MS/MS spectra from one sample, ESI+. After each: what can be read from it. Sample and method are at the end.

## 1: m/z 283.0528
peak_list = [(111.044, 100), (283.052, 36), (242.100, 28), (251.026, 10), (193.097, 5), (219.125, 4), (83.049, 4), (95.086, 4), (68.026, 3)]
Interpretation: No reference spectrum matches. Formula: undetermined. Observed at 1.3 min.

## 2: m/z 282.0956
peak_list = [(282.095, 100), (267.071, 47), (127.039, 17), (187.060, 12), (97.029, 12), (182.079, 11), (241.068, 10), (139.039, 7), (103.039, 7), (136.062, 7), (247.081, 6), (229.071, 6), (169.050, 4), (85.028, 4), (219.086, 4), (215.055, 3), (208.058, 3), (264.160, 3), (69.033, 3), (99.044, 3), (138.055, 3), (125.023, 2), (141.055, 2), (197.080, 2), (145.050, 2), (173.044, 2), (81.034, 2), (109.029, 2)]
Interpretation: Ion C11H17NNaO6+, likely [M+Na]+ of C11H17NO6; structure open. This ion alone may not settle the call. Confidence 0.85. Observed at 1.4 min.
Peak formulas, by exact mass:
- 69.033 C4H5O+
- 81.034 C5H5O+
- 85.028 C4H5O2+
- 97.029 C5H5O2+
- 99.044 C5H7O2+
- 103.039 C4H7O3+
- 109.029 C6H5O2+
- 125.023 C6H5O3+
- 127.039 C6H7O3+
- 138.055 C7H8NO2+
- 139.039 C7H7O3+
- 141.055 C7H9O3+
- 145.050 C6H9O4+
- 169.050 C8H9O4+
- 173.044 C7H9O5+
- 182.079 C7H13NNaO3+
- 187.060 C8H11O5+ loss of C3H6NNaO
- 197.080 C10H13O4+ loss of CH4NNaO2
- 208.058 C8H11NNaO4+ loss of C3H6O2
- 215.055 C9H11O6+ loss of C2H6NNa
- 219.086 C9H15O6+ loss of C2H2NNa
- 229.071 C10H13O6+ loss of CH4NNa
- 241.068 C9H14NaO6+ loss of C2H3N
- 267.071 C10H14NNaO6+•
- 282.095 C11H17NNaO6+ precursor

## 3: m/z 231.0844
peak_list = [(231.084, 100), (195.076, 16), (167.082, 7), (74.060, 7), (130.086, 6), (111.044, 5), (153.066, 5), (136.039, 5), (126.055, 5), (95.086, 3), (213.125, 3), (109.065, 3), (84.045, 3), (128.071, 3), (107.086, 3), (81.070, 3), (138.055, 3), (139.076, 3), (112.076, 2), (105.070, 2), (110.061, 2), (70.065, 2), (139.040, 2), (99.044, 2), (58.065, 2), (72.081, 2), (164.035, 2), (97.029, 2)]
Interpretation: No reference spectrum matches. Formula: undetermined. By mass alone: 167.082 C8H11N2O2+, 153.066 C7H9N2O2+, 128.071 C6H10NO2+, 126.055 C6H8NO2+, 112.076 C6H10NO+, 110.061 C6H8NO+, 107.086 C8H11+, 105.070 C8H9+, 84.045 C4H6NO+, 81.070 C6H9+, 74.060 C3H8NO+, 72.081 C4H10N+, 70.065 C4H8N+, 58.065 C3H8N+. Commonly read as 84.045 (glutamate or glutamine fragment), though other structures fit. Observed at 1.5 min.

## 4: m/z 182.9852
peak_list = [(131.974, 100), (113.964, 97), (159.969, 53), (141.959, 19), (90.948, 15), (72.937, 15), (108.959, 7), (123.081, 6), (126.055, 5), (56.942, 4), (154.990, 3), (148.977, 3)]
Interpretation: Likely inorganic or metal-containing ion. Confidence 0.80. Observed at 1.5 min.

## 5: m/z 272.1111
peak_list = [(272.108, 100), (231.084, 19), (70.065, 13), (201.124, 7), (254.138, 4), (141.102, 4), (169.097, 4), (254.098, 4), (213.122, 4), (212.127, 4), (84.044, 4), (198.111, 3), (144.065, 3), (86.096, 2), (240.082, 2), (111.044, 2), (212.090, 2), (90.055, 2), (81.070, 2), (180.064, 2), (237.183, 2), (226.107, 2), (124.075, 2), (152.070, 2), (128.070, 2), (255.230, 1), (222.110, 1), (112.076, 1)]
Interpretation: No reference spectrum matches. Formula: undetermined. Neutral losses: C2H4O2 to 212.090, C2H2O3 to 198.111. By mass alone: 169.097 C8H13N2O2+, 90.055 C3H8NO2+, 86.096 C5H12N+, 84.044 C4H6NO+, 81.070 C6H9+, 70.065 C4H8N+. Commonly read as 84.044 (glutamate or glutamine fragment), 70.065 (proline immonium), though other structures fit. Observed at 1.5 min.

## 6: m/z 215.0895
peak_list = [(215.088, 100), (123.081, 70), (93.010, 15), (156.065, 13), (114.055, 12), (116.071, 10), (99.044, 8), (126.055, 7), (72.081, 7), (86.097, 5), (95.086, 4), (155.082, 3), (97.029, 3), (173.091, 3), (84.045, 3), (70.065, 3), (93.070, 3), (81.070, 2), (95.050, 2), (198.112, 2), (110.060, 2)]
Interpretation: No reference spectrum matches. Formula: undetermined. By mass alone: 95.086 C7H11+, 72.081 C4H10N+. Observed at 1.5 min.

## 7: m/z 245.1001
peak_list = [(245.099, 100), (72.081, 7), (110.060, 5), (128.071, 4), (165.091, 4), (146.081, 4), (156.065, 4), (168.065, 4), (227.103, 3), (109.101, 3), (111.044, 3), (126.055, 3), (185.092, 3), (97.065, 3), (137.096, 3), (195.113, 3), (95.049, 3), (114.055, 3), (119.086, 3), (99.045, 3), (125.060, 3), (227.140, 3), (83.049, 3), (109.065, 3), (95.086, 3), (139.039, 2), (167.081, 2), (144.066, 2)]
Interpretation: Tentative composition C9H18NaO6+. This ion alone may not settle the call. Observed at 1.6 min.

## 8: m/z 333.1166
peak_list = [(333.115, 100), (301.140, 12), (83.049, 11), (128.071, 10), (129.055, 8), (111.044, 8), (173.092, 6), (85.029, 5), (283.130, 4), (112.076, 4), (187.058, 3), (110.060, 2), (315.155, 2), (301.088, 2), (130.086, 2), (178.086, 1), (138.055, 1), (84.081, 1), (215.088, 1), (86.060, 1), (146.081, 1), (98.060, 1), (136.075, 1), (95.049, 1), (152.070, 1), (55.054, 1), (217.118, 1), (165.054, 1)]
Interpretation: Tentative composition C12H22NaO9+. Observed at 1.6 min.

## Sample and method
Listed for the study as a whole: environmental samples, Synechococcus
MS platform: Q Exactive
Material: marine DOM extract only
Method: positive mode, Q Exactive, MS2 DDA
Dataset: DOM LCMS Interlab Ring Trial - Lab 2
Keywords: Interlab DOM LCMS ring trial
MassIVE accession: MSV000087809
